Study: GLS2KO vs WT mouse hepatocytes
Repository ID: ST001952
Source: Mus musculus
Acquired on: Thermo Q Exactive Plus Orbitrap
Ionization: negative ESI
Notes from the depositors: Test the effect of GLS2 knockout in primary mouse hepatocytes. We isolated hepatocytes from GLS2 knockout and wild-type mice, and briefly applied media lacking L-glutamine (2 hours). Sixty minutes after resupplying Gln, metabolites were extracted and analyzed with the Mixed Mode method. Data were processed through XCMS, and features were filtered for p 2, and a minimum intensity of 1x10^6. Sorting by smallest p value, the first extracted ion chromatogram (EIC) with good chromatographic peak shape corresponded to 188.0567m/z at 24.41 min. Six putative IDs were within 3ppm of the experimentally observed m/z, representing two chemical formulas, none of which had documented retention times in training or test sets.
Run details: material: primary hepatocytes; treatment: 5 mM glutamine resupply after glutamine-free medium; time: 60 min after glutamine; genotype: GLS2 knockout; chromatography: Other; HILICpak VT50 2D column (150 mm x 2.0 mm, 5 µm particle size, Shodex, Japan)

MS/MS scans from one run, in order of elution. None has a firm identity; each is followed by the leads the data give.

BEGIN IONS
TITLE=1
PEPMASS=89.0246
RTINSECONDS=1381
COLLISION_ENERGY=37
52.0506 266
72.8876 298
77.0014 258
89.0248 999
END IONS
The ion is C3H5O3-.

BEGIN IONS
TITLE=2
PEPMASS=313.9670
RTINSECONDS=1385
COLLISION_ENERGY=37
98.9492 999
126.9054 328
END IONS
Likely inorganic or metal-containing ion. (p = 0.65)

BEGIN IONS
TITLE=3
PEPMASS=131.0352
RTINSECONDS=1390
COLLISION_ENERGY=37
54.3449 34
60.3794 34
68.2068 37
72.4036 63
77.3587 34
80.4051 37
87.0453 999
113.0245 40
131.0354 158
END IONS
Losses from the precursor: CO2 to 87.0453. Ion C5H7O4-, likely [M-H]- of C5H8O4; structure open. (p = 1.00).
Candidates for C5H8O4 [M-H]-, with the chance of each: Methylsuccinic acid, CC(CC(=O)O)C(=O)O 0.33; Glutaric acid, O=C(O)CCCC(=O)O 0.16; not listed 0.51

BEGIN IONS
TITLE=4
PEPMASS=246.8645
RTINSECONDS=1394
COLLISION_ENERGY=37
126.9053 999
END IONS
Likely inorganic or metal-containing ion. (p = 0.65)

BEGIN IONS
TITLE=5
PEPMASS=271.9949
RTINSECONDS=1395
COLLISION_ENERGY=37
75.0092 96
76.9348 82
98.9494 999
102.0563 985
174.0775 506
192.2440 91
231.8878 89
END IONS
No confident match or formula. The spectrum may be mixed.

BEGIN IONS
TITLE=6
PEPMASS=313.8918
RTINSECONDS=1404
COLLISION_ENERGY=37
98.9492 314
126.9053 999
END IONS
Likely inorganic or metal-containing ion. (p = 0.65)

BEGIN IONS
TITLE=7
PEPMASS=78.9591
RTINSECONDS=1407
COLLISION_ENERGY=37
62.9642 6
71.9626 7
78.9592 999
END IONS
Ion formula probably O3P-. May be an in-source fragment.

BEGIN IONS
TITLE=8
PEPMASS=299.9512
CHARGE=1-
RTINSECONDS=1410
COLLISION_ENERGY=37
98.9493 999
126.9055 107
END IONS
Likely inorganic or metal-containing ion. (p = 0.65)

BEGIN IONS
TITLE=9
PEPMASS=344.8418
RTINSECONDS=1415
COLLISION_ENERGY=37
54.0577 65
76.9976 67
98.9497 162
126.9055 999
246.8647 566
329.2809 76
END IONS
Likely inorganic or metal-containing ion. (p = 0.65)

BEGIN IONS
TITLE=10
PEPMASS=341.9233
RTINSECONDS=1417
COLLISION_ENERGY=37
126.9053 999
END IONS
Likely inorganic or metal-containing ion. (p = 0.65)

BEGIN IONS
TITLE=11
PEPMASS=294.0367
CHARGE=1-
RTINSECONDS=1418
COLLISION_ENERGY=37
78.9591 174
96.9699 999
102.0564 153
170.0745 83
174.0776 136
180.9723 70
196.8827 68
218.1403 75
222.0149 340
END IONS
No confident match or formula.

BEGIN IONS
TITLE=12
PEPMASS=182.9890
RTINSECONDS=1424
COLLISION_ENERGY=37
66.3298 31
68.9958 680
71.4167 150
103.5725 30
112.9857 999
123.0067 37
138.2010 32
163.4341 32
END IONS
The ion is C3HF6O2-. This scan alone may not settle the call. (p = 0.97)

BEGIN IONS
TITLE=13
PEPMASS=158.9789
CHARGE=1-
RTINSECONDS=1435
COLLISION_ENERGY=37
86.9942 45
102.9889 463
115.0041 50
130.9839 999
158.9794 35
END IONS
Probably not a sample metabolite as such: magnesium adduct ion, MgC3H3O6-. (p = 0.86)

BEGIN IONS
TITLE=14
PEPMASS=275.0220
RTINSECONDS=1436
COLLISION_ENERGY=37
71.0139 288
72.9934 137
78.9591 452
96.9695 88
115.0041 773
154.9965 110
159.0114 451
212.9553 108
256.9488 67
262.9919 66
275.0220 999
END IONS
No confident match or formula. The spectrum may be mixed.

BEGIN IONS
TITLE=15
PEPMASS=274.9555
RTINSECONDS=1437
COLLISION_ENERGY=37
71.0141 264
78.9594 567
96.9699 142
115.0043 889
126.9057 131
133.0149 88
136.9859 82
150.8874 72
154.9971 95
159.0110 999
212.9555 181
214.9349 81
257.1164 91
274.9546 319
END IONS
Unknown. The spectrum may be mixed.

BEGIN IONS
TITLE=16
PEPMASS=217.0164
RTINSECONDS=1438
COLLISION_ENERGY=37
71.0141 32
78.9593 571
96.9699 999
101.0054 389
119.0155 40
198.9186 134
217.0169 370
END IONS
Likely inorganic or metal-containing ion. (p = 0.80) The spectrum may be mixed.

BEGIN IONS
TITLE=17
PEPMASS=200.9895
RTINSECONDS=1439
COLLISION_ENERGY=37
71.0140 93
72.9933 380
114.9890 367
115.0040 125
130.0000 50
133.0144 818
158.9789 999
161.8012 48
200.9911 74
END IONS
Losses from the precursor: C2H2O to 158.9789, C3H2O3 to 114.9890. Candidate ion formulas, none certain: C4H9O5S2- 0.74. Top candidate: [M-H]- of C4H10O5S2. Assuming C4H9O5S2-: fragments: 158.9789 C2H7O4S2-, 133.0144 C4H5O5-, 115.0040 C4H3O4-, 72.9933 C2HO3-. The spectrum may be mixed.

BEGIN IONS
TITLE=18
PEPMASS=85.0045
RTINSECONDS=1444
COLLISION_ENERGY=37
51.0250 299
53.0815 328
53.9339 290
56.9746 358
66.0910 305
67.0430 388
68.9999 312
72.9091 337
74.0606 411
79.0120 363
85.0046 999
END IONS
The ion is C2HN2O2-. This scan alone may not settle the call. Some main peaks are unassigned, so the spectrum may be mixed.

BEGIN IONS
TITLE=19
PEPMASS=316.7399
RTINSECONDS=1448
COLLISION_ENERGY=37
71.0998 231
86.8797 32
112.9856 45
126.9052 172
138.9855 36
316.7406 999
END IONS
Likely inorganic or metal-containing ion. (p = 0.65)
